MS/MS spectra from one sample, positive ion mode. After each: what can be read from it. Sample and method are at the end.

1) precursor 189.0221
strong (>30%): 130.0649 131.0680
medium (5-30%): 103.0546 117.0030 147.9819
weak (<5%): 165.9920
No formula scored well. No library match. RT 4.4 min.

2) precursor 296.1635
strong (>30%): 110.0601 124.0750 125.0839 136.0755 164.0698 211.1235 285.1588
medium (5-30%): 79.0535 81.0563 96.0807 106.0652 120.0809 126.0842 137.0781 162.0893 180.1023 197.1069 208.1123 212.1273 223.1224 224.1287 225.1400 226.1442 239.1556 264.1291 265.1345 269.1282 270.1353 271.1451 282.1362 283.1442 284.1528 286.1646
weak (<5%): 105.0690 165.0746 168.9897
Small ions: 136.0755 C8H10NO+, 120.0809 C8H10N+, 110.0601 C6H8NO+, 106.0652 C7H8N+, 96.0807 C6H10N+. No formula scored well. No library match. RT 4.5 min.

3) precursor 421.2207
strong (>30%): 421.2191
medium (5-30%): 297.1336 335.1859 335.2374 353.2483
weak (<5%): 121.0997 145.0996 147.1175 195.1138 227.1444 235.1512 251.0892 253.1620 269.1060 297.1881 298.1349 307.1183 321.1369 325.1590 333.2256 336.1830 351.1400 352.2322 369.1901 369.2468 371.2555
Ion formula probably C21H34NaO7+. A better scan would help confirm this. RT 5.2 min.

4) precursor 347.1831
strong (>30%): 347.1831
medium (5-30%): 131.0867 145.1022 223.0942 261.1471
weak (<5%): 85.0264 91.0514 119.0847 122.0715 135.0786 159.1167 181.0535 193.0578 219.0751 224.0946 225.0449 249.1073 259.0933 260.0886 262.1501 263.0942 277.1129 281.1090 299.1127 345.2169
Small ions: 159.1167 C12H15+, 122.0715 C6H8N3+. No formula scored well. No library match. RT 5.5 min.

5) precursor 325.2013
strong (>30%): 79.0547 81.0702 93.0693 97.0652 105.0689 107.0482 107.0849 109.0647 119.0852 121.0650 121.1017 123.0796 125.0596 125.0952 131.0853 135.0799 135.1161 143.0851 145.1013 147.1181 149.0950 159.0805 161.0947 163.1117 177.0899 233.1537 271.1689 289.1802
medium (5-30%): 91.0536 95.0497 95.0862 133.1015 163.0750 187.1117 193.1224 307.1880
Ion formula probably C18H29O5+. The call may need more than this one scan. (p = 0.64). RT 5.5 min.
Fragment ions: 289.1802 C18H25O3+; 271.1689 C18H23O2+; 233.1537 C15H21O2+; 193.1224 C12H17O2+; 163.1117 C11H15O+; 163.0750 C10H11O2+; 159.0805 C11H11O+; 149.0950 C10H13O+; 145.1013 C11H13+; 143.0851 C11H11+; 135.1161 C10H15+; 135.0799 C9H11O+; 133.1015 C10H13+; 131.0853 C10H11+; 125.0952 C8H13O+; 125.0596 C7H9O2+; 123.0796 C8H11O+; 121.1017 C9H13+; 121.0650 C8H9O+; 119.0852 C9H11+; 109.0647 C7H9O+; 107.0849 C8H11+; 107.0482 C7H7O+; 105.0689 C8H9+; 97.0652 C6H9O+; 95.0862 C7H11+; 95.0497 C6H7O+; 93.0693 C7H9+; 91.0536 C7H7+; 81.0702 C6H9+; 79.0547 C6H7+

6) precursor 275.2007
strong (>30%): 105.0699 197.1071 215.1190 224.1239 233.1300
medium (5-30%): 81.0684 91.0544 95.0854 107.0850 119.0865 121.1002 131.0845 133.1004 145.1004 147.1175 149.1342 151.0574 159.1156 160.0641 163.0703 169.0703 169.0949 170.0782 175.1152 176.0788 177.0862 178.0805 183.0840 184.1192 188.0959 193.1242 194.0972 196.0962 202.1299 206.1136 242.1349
Ion formula probably C18H27O2+. May be an in-source fragment. Much of the strong signal is not assigned to this ion. RT 6.0 min.

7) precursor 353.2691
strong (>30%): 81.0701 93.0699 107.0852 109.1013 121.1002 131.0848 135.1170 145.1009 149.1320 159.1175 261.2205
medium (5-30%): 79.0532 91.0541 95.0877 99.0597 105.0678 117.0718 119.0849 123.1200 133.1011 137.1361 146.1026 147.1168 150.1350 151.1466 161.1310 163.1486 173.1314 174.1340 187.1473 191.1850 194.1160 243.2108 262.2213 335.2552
Tentatively the lipid MG 18:3 (C21H36O4, [M+H]+). (p = 0.56). RT 7.5 min.
Fragment ions: 261.2205 C18H29O+; 243.2108 C18H27+; 187.1473 C14H19+; 173.1314 C13H17+; 163.1486 C12H19+; 159.1175 C12H15+; 149.1320 C11H17+; 147.1168 C11H15+; 145.1009 C11H13+; 135.1170 C10H15+; 133.1011 C10H13+; 131.0848 C10H11+; 121.1002 C9H13+; 119.0849 C9H11+; 109.1013 C8H13+; 107.0852 C8H11+; 93.0699 C7H9+; 91.0541 C7H7+; 81.0701 C6H9+; 79.0532 C6H7+

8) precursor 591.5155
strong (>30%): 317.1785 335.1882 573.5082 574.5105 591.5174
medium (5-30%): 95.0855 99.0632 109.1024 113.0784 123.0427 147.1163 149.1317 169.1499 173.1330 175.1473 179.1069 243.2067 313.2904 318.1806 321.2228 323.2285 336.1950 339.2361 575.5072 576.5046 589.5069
Small ions: 173.1330 C13H17+, 147.1163 C11H15+, 95.0855 C7H11+. No formula scored well. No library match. RT 7.9 min.

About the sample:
Source: Acinonyx jubatus
MS platform: maXis
Health: healthy
Treatment: diet change to new meat diet
Time: Pre-transition
Method: C18 positive ESI maXis
Material: feces
Project: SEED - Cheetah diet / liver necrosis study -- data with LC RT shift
